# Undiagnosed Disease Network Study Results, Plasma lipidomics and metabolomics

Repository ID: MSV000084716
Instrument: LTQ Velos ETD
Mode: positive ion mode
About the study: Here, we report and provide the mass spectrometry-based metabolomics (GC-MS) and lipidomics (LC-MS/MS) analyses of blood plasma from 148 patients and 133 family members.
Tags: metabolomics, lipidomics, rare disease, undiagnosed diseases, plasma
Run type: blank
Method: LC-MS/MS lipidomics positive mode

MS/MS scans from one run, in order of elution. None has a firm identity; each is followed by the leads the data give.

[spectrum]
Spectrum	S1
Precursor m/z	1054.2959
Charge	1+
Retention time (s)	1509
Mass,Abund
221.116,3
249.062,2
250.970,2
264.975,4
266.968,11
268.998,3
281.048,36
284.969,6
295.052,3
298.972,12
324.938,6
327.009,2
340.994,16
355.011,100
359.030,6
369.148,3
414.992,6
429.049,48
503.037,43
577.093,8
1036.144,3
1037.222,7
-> Likely siloxane background ion. This scan alone may not settle the call. Estimated probability 0.93.

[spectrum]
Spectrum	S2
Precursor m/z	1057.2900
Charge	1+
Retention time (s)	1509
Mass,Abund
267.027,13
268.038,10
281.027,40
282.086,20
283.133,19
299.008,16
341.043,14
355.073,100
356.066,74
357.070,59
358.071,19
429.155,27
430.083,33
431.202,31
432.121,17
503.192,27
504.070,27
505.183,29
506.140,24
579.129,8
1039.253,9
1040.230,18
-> Likely siloxane background ion. This scan alone may not settle the call. Estimated probability 0.93.

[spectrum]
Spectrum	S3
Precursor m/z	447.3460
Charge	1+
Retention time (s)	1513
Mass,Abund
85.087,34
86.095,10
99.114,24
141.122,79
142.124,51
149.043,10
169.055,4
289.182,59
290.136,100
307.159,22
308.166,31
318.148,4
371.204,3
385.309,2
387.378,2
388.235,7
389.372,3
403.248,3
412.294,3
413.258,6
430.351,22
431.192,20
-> Tentative composition C28H47O4+. This scan alone may not settle the call. Some main peaks are unassigned, so the spectrum may be mixed.

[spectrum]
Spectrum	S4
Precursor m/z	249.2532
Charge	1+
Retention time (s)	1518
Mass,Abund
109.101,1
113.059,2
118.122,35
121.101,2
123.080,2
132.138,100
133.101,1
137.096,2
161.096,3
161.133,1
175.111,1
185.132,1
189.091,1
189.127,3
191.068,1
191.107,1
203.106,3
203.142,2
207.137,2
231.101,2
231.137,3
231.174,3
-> Small ions: 132.138 C7H18NO+, 118.122 C6H16NO+.

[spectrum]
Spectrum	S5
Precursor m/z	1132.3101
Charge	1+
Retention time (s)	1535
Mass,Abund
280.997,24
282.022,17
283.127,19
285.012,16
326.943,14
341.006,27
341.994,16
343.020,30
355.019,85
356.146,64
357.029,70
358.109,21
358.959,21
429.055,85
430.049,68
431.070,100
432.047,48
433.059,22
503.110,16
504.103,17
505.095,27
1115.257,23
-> Likely siloxane background ion. This scan alone may not settle the call. Estimated probability 0.93.

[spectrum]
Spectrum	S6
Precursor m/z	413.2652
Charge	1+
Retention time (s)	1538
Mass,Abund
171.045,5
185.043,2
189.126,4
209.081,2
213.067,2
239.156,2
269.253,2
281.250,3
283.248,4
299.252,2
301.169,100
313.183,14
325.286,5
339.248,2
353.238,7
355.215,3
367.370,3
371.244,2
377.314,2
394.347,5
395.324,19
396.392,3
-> Ion formula C24H38NaO4+; adduct and structure open. Another ion of the same compound would help confirm this.

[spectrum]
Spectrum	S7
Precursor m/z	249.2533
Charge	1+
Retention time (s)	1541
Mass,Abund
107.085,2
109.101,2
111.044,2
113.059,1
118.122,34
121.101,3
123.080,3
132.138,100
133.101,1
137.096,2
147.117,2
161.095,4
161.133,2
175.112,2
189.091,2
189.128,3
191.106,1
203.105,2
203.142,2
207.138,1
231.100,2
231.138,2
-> Small ions: 132.138 C7H18NO+, 118.122 C6H16NO+.

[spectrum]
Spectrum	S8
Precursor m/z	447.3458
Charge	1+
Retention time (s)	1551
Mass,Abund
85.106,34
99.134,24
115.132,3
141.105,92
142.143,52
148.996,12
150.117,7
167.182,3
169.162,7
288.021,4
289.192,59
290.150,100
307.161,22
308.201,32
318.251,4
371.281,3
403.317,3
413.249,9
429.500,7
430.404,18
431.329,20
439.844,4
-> Tentative composition C28H47O4+. This scan alone may not settle the call. Some main peaks are unassigned, so the spectrum may be mixed.

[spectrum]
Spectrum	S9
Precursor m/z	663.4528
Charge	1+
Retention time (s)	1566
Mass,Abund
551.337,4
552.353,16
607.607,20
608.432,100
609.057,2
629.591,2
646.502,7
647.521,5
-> Tentative composition C42H64O4P+. This scan alone may not settle the call.

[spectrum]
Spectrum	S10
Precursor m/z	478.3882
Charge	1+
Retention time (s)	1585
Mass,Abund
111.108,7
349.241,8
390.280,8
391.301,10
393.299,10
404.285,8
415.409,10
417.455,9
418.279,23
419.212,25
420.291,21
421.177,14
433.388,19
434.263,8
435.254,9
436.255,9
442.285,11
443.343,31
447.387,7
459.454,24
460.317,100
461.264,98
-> Tentative composition C29H52NO4+. This scan alone may not settle the call.

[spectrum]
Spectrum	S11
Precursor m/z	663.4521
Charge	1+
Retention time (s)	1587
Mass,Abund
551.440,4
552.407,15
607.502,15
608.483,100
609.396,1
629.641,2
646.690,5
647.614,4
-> Tentative composition C42H64O4P+. This scan alone may not settle the call.

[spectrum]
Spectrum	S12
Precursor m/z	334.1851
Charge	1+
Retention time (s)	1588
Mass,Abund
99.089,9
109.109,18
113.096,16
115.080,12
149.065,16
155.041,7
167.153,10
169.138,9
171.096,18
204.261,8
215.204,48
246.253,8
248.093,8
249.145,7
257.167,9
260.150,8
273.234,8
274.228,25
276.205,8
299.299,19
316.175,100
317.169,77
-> Precursor loses H2O to 316.175. Small ions: 113.096 C7H13O+.

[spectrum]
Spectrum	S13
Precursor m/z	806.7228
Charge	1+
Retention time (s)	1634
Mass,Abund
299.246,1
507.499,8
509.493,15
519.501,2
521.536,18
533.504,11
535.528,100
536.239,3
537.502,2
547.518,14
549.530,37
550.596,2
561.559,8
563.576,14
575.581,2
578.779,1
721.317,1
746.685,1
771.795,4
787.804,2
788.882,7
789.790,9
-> Ion formula C50H96NO6+; adduct and structure open. This scan alone may not settle the call.

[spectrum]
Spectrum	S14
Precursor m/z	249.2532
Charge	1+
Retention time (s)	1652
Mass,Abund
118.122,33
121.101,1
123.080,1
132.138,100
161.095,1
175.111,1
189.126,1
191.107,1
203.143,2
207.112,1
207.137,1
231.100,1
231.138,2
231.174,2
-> Small ions: 132.138 C7H18NO+, 118.122 C6H16NO+.

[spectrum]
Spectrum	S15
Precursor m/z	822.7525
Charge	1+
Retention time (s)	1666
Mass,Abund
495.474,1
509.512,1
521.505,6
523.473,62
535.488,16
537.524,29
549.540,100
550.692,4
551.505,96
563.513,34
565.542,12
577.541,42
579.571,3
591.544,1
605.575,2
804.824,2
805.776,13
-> Ion formula C51H100NO6+; adduct and structure open.

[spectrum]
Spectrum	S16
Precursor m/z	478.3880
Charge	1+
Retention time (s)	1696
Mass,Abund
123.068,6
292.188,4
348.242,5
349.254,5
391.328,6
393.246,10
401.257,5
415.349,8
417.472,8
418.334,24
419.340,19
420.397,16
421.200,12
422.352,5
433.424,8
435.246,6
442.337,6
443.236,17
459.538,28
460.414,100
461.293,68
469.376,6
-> Tentative composition C29H52NO4+. This scan alone may not settle the call.

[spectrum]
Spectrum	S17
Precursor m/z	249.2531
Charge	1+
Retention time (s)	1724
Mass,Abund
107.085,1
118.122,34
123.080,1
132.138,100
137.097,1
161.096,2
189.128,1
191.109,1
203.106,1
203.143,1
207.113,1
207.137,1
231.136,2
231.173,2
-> Small ions: 132.138 C7H18NO+, 118.122 C6H16NO+.

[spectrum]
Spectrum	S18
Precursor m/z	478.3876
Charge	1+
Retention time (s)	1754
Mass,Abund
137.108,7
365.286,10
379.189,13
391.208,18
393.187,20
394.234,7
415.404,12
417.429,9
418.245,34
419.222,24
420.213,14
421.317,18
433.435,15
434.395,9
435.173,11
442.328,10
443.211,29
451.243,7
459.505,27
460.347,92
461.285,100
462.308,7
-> Tentative composition C29H52NO4+. This scan alone may not settle the call. Some main peaks are unassigned, so the spectrum may be mixed.

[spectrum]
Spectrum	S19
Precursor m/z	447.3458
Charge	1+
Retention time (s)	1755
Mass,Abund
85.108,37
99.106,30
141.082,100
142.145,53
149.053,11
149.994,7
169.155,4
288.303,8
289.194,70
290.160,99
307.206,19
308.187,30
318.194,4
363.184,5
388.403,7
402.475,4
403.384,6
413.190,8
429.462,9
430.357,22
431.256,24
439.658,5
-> Ion formula C28H47O4+; adduct and structure open. This scan alone may not settle the call. Some main peaks are unassigned, so the spectrum may be mixed.

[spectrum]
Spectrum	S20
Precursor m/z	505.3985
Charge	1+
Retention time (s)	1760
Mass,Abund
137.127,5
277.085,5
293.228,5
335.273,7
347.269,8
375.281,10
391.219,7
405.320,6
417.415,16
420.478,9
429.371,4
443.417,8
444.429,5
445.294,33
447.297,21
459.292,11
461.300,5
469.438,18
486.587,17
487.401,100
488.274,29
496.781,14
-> Tentative composition C30H53N2O4+. This scan alone may not settle the call.

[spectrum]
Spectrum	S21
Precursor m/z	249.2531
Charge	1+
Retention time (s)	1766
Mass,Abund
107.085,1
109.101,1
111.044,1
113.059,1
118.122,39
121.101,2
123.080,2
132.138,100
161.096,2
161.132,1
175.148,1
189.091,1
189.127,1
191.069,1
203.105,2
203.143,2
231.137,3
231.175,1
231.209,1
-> Small ions: 132.138 C7H18NO+, 118.122 C6H16NO+.

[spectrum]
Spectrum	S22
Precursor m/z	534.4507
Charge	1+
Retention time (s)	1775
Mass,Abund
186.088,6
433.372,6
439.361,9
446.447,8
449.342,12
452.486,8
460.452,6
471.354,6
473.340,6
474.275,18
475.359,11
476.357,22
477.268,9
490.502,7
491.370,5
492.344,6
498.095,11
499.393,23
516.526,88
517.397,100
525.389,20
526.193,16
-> Tentative composition C33H60NO4+. This scan alone may not settle the call. Some main peaks are unassigned, so the spectrum may be mixed.
